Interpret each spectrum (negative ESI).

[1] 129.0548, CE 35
(58.993, 52)
(59.013, 23) C2H3O2- (loss of C4H6O)
(68.995, 44)
(70.896, 13)
(83.049, 28) C5H7O- (loss of CH2O2)
(85.028, 81) C4H5O2- (loss of C2H4O)
(85.065, 41) C5H9O- (loss of CO2)
(85.996, 14)
(88.969, 14)
(91.080, 17)
(111.044, 53) C6H7O2- (loss of H2O)
(129.055, 100) precursor
Result: Ion formula probably C6H9O3-. Confidence 0.77. The spectrum may be mixed. It comes off at 695 s.

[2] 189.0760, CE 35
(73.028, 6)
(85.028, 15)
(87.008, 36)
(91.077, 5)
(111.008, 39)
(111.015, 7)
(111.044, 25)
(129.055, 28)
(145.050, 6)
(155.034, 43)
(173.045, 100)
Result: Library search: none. Candidate ion formulas, none certain: C8H13O5- (score 0.70, explains 82%). Assuming C8H13O5-: assigned ions: 173.045 C7H9O5-, 155.034 C7H7O4-, 145.050 C6H9O4-, 111.044 C6H7O2-, 111.008 C5H3O3-, 91.077 C4H11O2-, 87.008 C3H3O3-, 85.028 C4H5O2-, 73.028 C3H5O2-. The spectrum may be mixed. It comes off at 698 s.

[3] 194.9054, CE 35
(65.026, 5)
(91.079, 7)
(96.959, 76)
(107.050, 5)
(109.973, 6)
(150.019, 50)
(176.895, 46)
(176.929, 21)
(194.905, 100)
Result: Reads as inorganic or metal-containing ion. Confidence 0.80. The spectrum may be mixed. It comes off at 700 s.

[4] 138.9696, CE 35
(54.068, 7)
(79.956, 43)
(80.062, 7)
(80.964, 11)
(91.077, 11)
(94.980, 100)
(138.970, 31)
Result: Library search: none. No confident formula. Precursor loses CO2 to 94.980. The spectrum may be mixed. It comes off at 700 s.

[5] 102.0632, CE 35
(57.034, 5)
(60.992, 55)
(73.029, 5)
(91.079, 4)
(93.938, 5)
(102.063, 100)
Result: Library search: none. No confident formula. It comes off at 720 s.

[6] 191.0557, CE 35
(69.101, 8)
(76.939, 7)
(85.029, 9) C4H5O2-
(87.008, 40) C3H3O3-
(91.079, 13) C4H11O2- (loss of C3O4)
(111.008, 23) C5H3O3- (loss of C2H8O3)
(111.044, 28) C6H7O2- (loss of CH4O4)
(129.055, 30)
(145.050, 12) C6H9O4- (loss of CH2O2)
(155.034, 59) C7H7O4- (loss of 2 H2O)
(173.045, 100) C7H9O5- (loss of H2O)
Result: Ion formula probably C7H11O6-. Confidence 0.72. It comes off at 723 s.

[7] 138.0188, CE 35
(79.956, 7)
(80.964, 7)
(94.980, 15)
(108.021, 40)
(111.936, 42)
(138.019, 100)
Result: Ion formula probably C6H4NO3-. This spectrum alone may not be enough to confirm it. It comes off at 725 s.

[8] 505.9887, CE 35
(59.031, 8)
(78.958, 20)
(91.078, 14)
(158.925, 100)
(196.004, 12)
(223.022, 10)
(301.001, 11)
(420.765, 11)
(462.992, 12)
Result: [M-H]- of C10H16N5O13P3; best candidate, uncertain: DGTP, Nc1nc(=O)c2ncn(C3CC(O)C(COP(=O)(O)OP(=O)(O)OP(=O)(O)O)O3)c2[nH]1. Much of the strong signal is not assigned to this ion. It comes off at 728 s.

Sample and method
Species: Mus musculus
Acquired on: Thermo Q Exactive Orbitrap
Preparation in this study: Cells rinsed in ice-cold ammonium acetate, extracted with 80% methanol, dried, resuspended in water/acetonitrile; ZIC-pHILIC HILIC column, Q-Exactive, polarity switching, MS1 resolution 70,000.
Sample: treatment: IL-2 and IL-15 stimulation; material: primary NK cells from spleen
Project: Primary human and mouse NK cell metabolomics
